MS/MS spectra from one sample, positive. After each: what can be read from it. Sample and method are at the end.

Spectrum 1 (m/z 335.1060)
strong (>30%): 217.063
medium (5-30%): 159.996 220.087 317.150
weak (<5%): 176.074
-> Ion formula probably C16H19N2O4S+. A better scan would help confirm this. Eluted at 2.7 min.

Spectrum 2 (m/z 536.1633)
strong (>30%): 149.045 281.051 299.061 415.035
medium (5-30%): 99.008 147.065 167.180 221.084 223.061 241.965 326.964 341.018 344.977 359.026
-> By mass alone: 149.045 C5H9O5+, 147.065 C6H11O4+, 99.008 C4H3O3+. Eluted at 0.2 min.

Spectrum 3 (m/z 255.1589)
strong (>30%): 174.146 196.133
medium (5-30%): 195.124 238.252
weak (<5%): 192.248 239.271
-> Ion formula C14H23O4+; adduct and structure open. A better scan would help confirm this. Some main peaks are unassigned, so the spectrum may be mixed. Eluted at 2.9 min.

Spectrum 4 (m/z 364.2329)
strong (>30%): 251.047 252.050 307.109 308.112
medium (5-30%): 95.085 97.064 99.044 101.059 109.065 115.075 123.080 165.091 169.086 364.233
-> Peaks explained: 115.075 C6H11O2+, 97.064 C6H9O+. Ion formula probably C17H34NO7+. Some main peaks are unassigned, so the spectrum may be mixed. Eluted at 3.1 min.

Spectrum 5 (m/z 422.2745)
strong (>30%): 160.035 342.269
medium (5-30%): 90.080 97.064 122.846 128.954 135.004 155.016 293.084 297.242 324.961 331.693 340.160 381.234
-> Ion formula C20H40NO8+; adduct and structure open. A better scan would help confirm this. Eluted at 3.3 min.

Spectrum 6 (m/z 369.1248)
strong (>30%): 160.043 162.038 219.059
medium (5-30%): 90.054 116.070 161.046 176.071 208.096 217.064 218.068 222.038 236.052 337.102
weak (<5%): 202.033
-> By mass alone: 116.070 C5H10NO2+, 90.054 C3H8NO2+. Eluted at 2.7 min.

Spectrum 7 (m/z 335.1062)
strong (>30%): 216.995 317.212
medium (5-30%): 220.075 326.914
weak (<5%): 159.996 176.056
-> C16H19N2O4S+; most likely C16H18N2O4S as [M+H]+. No structure assigned. A better scan would help confirm this. Eluted at 3.8 min.
Candidates for C16H18N2O4S [M+H]+, with the chance of each: Penicillin G, CC1(C)SC2C(NC(=O)Cc3ccccc3)C(=O)N2C1C(=O)O (0.14); other (0.86)

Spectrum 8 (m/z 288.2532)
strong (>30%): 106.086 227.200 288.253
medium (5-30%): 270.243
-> Assigned ions: 270.243 C16H32NO2+, 227.200 C14H27O2+, 106.086 C4H12NO2+. Likely Lauryl diethanolamide, CCCCCCCCCCCC(=O)N(CCO)CCO or a close isomer (C16H33NO3, [M+H]+). Eluted at 3.0 min.
Candidates for C16H33NO3 [M+H]+, with the chance of each: Lauryl diethanolamide, CCCCCCCCCCCC(=O)N(CCO)CCO (0.43); other (0.57)

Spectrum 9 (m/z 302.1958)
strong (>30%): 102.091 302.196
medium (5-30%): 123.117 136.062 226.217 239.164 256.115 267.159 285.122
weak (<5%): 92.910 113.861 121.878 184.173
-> Assigned ions: 267.159 C15H23O4+, 239.164 C14H23O3+, 123.117 C9H15+, 102.091 C5H12NO+. Ion formula probably C15H28NO5+. Eluted at 3.0 min.

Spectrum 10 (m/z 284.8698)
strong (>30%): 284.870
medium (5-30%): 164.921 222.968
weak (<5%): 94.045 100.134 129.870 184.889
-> Reads as inorganic or metal-containing ion. A better scan would help confirm this. Eluted at 0.4 min.

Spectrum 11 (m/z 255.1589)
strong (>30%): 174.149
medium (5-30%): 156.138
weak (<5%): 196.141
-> Ion formula C14H23O4+; adduct and structure open. A better scan would help confirm this. Some main peaks are unassigned, so the spectrum may be mixed. Eluted at 2.9 min.

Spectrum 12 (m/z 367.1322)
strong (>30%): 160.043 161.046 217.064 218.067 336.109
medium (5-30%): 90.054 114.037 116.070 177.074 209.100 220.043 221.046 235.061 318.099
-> Tentatively COC(=O)C(NC(=O)Cc1ccccc1)C1NC(C(=O)O)C(C)(C)S1 (C17H22N2O5S, [M+H]+). A better scan would help confirm this. Eluted at 3.7 min.
Candidates for C17H22N2O5S [M+H]+, with the chance of each: COC(=O)C(NC(=O)Cc1ccccc1)C1NC(C(=O)O)C(C)(C)S1 (0.64); other (0.36)

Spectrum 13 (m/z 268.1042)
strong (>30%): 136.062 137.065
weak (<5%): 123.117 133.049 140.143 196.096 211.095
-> Likely Adenosine, Nc1ncnc2c1ncn2C1OC(CO)C(O)C1O (C10H13N5O4, [M+H]+). Eluted at 3.8 min.
Candidates for C10H13N5O4 [M+H]+, with the chance of each: Adenosine, Nc1ncnc2c1ncn2C1OC(CO)C(O)C1O (0.79); other (0.21)

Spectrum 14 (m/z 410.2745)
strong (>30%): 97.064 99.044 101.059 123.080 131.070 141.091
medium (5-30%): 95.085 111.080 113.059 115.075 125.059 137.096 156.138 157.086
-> Fragments: 131.070 C6H11O3+, 123.080 C8H11O+, 97.064 C6H9O+. C19H40NO8+; most likely C19H36O8 as [M+NH4]+. No structure assigned. Eluted at 3.2 min.

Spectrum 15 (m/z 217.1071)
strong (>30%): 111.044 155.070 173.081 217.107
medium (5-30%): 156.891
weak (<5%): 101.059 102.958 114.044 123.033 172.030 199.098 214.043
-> Ion formula probably C10H17O5+. This spectrum alone may not be enough to confirm it. Eluted at 0.4 min.
Candidates, with the chance of each: bis(2-hydroxyethyl) hexanedioate, O=C(CCCCC(=O)OCCO)OCCO as [M+H-H2O]+ (0.09); Lactone G (AA-DEG), O=C1CCCCC(=O)OCCOCCO1 as [M+H]+ (0.09); 6-[2-(2-hydroxyethoxy)ethoxy]-6-oxohexanoic acid, O=C(O)CCCCC(=O)OCCOCCO as [M+H-H2O]+ (0.06); other (0.76)

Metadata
Organism: Homo sapiens
Mass spectrometer: LTQ Orbitrap Velos
Time: 24 h
Treatment: mock infection (no virus)
Material: primary lung fibroblasts
Method: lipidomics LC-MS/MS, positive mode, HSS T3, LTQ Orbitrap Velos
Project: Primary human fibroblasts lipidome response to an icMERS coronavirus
